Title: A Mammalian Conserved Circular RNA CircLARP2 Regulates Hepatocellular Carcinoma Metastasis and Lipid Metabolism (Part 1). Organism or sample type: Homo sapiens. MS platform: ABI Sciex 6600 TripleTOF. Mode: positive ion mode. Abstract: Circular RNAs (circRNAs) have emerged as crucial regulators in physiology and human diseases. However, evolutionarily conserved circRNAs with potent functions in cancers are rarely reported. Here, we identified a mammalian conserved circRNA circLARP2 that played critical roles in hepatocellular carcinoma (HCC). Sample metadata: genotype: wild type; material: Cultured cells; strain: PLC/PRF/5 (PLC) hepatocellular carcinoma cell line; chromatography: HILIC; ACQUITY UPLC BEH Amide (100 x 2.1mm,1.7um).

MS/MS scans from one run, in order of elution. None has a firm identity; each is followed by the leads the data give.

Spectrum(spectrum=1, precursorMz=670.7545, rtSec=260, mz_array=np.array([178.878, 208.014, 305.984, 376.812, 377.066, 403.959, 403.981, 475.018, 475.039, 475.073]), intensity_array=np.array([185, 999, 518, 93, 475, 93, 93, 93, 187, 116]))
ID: Reads as inorganic or metal-containing ion. Confidence 0.65.

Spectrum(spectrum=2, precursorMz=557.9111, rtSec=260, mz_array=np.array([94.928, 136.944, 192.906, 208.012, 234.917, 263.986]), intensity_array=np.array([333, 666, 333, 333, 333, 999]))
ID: Reads as inorganic or metal-containing ion. Confidence 0.65.

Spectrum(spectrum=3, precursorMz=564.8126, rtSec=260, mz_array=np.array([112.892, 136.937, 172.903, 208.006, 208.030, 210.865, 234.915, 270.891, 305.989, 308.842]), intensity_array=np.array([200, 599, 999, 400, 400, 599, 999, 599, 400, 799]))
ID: Reads as inorganic or metal-containing ion. Confidence 0.65.

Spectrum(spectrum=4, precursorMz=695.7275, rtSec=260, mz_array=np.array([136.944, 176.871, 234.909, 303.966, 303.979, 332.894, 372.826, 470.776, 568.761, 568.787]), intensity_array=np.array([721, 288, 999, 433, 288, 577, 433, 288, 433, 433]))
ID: Reads as inorganic or metal-containing ion. Confidence 0.65.

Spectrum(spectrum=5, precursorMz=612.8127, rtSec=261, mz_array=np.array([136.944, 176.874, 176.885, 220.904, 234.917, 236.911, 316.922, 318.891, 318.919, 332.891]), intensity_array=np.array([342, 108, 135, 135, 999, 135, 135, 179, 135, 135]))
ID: Reads as inorganic or metal-containing ion. Confidence 0.80. The spectrum may be mixed.

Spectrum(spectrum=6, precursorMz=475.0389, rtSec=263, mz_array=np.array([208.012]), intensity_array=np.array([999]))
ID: Candidate ion formulas, none certain: C13H20N2O13PS+ 0.11. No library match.

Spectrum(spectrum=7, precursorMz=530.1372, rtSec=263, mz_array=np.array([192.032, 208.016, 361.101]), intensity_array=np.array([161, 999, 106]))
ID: Candidate ion formulas, none certain: C17H29N3O14P+ 0.11. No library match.

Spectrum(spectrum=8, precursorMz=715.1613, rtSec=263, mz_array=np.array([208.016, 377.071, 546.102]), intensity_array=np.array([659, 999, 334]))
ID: Candidate ion formulas, none certain: C24H40ClO22+ 0.15. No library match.

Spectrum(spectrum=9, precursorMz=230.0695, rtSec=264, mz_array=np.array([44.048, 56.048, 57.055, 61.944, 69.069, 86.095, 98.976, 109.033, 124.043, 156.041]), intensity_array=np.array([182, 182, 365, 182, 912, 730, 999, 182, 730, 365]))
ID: By mass alone: 69.069 C5H9+. No formula scored well. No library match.

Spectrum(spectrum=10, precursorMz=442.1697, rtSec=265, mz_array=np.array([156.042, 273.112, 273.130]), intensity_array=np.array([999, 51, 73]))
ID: Candidate ion formulas, none certain: C24H28NO5S+ 0.12. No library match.

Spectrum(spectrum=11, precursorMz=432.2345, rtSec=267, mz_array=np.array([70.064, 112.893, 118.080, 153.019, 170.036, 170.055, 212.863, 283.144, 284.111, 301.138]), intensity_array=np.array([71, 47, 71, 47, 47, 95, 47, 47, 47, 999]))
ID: By mass alone: 170.055 C6H8N3O3+, 70.064 C4H8N+. No formula scored well. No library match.

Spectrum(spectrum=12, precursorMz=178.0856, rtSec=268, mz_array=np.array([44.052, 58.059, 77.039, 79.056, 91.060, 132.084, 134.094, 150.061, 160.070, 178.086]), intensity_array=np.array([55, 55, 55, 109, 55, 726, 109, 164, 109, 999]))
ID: Tentative composition C10H12NO2+. Much of the strong signal is not assigned to this ion.

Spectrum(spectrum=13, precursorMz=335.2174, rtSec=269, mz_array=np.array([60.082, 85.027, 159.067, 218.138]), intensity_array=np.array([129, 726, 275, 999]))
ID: Candidate ion formulas, none certain: C15H31N2O6+ 0.72. If right, neutral C15H30N2O6, [M+H]+. If C15H31N2O6+: peaks explained: 218.138 C10H20NO4+, 85.027 C4H5O2+, 60.082 C3H10N+. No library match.

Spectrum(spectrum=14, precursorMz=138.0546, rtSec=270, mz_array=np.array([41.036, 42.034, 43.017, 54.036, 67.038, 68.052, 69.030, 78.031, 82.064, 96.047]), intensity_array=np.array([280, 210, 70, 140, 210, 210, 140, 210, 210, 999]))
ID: Ion formula C7H8NO2+; adduct and structure open. A better scan would help confirm this. Much of the strong signal is not assigned to this ion.

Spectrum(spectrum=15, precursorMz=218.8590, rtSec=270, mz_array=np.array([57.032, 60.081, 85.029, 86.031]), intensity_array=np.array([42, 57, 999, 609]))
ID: No formula scored well. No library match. The spectrum may be mixed.

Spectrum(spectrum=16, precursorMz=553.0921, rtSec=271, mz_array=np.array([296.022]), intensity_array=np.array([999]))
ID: Candidate ion formulas, none certain: C14H27N4O15P2+ 0.50; C23H25N2O10S2+ 0.23. If right, neutral C14H26N4O15P2, [M+H]+. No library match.

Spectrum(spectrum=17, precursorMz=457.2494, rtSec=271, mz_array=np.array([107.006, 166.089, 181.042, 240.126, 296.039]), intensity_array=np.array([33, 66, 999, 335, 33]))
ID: Ion formula C20H38N2NaO8+; adduct and structure open. Another ion of the same compound would help confirm this.

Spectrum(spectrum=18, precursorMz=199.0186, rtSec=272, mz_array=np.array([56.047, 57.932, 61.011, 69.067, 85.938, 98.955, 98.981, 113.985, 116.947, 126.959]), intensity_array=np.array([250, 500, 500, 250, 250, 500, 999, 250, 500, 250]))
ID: Reads as inorganic or metal-containing ion. Confidence 0.65.

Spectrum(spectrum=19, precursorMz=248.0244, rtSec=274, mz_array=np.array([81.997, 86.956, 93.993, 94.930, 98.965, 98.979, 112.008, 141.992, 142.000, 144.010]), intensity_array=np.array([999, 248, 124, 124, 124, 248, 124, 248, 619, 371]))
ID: No formula scored well. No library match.

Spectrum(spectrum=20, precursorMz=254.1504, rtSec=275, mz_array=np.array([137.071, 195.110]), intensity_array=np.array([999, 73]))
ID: Candidate ion formulas, none certain: C12H20N3O3+ 0.13. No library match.

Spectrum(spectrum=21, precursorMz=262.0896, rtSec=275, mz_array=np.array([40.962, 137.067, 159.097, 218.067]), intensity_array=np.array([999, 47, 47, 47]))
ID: Tentative composition C9H13N5NaO3+. Another ion of the same compound would help confirm this. Much of the strong signal is not assigned to this ion. The spectrum may be mixed.

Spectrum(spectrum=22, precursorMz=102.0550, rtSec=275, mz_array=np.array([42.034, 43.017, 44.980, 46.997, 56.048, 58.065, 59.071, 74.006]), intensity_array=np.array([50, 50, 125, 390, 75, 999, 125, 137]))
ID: Tentative composition C4H8NO2+. Confidence 0.68. The spectrum may be mixed.
Fragment ions: m/z 58.065 C3H8N+ loss of CO2; m/z 43.017 C2H3O+ loss of C2H5NO; m/z 42.034 C2H4N+ loss of C2H4O2

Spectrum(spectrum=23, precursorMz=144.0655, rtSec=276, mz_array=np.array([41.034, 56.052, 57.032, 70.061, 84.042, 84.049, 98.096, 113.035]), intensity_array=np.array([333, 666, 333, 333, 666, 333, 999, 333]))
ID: Ion formula C6H10NO3+; adduct and structure open. Much of the strong signal is not assigned to this ion.

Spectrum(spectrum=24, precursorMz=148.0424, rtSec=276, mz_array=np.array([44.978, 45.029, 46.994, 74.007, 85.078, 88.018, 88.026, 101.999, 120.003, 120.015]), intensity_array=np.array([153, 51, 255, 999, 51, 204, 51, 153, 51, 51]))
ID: C5H10NO2S+; most likely C5H9NO2S as [M+H]+. No structure assigned. Likely class: Carboxylic acids and derivatives. A better scan would help confirm this. Confidence 0.90.
Fragment ions: m/z 74.007 C2H4NS+ loss of C3H6O2; m/z 46.994 CH3S+; m/z 44.978 CHS+

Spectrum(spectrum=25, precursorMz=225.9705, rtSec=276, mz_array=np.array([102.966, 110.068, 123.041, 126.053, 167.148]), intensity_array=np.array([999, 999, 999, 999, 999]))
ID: Tentative composition C5H9BrNO4+. Much of the strong signal is not assigned to this ion.

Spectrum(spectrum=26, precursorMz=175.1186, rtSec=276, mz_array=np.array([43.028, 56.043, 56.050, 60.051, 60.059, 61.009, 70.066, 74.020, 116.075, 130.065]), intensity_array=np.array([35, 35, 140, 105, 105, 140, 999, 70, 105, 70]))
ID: Tentatively Arginine, NC(N)=NCCCC(N)C(=O)O (C6H14N4O2, [M+H]+). Likely class: Carboxylic acids and derivatives. A better scan would help confirm this. Confidence 0.65.
Ranked candidates for C6H14N4O2 [M+H]+: 0.65 Arginine, NC(N)=NCCCC(N)C(=O)O; 0.35 not listed
Fragment ions: m/z 70.066 C4H8N+; m/z 56.050 C3H6N+

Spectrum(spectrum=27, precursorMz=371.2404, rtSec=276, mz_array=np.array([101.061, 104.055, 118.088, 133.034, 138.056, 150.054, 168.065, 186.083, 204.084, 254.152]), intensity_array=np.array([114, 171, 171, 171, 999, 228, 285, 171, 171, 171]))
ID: No formula scored well. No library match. The spectrum may be mixed.

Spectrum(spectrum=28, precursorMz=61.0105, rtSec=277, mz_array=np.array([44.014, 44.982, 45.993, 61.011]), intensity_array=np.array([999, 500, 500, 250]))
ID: Ion formula C2H5S+; adduct and structure open. Possibly formed in the source. Much of the strong signal is not assigned to this ion.

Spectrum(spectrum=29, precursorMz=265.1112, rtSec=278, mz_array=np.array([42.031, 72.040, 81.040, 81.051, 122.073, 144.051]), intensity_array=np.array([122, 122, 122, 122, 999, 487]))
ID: Tentatively Thiamine, Cc1ncc(C[n+]2csc(CCO)c2C)c(N)n1 (C12H17N4OS, [M]+). The call may need more than this one scan. Confidence 0.57. The spectrum may be mixed.
Ranked candidates for C12H17N4OS [M]+: 0.57 Thiamine, Cc1ncc(C[n+]2csc(CCO)c2C)c(N)n1; 0.43 not listed
Fragment ions: m/z 122.073 C3H12N3S+

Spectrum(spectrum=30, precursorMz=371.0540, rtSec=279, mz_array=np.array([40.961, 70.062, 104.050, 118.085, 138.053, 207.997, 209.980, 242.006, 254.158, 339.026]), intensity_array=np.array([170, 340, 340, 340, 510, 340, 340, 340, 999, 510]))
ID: Precursor loses CH4O to 339.026. By mass alone: 118.085 C5H12NO2+, 104.050 C7H6N+. No formula scored well. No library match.
